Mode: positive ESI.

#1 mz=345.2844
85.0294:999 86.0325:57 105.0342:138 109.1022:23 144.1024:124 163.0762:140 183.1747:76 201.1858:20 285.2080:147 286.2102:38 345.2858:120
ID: Tentative composition C19H38NO4+. What was isolated is the M+1 isotope of that ion. RT = 5.7 min

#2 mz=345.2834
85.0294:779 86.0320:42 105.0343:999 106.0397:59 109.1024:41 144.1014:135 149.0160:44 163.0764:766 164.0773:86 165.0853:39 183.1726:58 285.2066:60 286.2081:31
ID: Tentative composition C19H38NO4+. What was isolated is the M+1 isotope of that ion. RT = 5.7 min

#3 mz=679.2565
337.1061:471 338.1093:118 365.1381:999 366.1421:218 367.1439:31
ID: Formula candidates: C40H39O10+ (100% of fragment height). RT = 5.8 min

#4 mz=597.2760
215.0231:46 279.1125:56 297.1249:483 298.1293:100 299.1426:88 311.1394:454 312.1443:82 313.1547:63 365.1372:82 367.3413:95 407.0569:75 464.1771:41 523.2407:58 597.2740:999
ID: Ion C34H37N4O6+, likely [M+H]+ of C34H36N4O6; structure open. This scan alone may not settle the call. RT = 5.9 min.
Peaks: 464.1771: C32H22N3O+ | 523.2407: C31H31N4O4+ loss of C3H6O2 | 597.2740: C34H37N4O6+ precursor

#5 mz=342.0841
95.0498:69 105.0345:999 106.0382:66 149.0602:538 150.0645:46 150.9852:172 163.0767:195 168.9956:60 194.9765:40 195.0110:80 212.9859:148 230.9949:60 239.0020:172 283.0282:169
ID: Reads as calcium adduct ion (CaC17H19N2OCl+). RT = 6.0 min

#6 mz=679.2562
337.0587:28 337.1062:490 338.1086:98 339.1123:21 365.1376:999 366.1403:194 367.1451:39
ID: Ion C38H40NaO10+, likely [2M+Na]+ of C19H20O5; structure open. This ion alone may not settle the call. RT = 6.3 min

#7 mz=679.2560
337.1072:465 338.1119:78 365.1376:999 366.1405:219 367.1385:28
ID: Tentatively 2-(2-benzoyloxyethoxy)ethyl 4-methylbenzoate, Cc1ccc(C(=O)OCCOCCOC(=O)c2ccccc2)cc1 (C19H20O5, [2M+Na]+). This ion alone may not settle the call. RT = 6.3 min

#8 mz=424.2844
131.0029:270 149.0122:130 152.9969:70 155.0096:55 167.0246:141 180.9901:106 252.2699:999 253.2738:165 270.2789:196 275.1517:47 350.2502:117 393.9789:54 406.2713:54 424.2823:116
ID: Likely the lipid LPE O-15:1 (C20H42NO6P, [M+H]+). RT = 6.4 min.
Peaks: 152.9969: C3H6O5P+ | 155.0096: C3H8O5P+ | 180.9901: C4H6O6P+ | 252.2699: C17H34N+ | 270.2789: C17H36NO+ | 350.2502: C17H37NO4P+ loss of C3H6O2 | 406.2713: C20H41NO5P+ loss of H2O | 424.2823: C20H43NO6P+ precursor

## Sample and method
Organism or sample type: Homo sapiens
Mass spectrometer: maXis
Preparation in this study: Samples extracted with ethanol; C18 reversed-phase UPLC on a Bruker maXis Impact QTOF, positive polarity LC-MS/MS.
Sample: clinical group: healthy late preterm infant; method: C18 RP-UPLC maXis Impact positive mode; material: feces
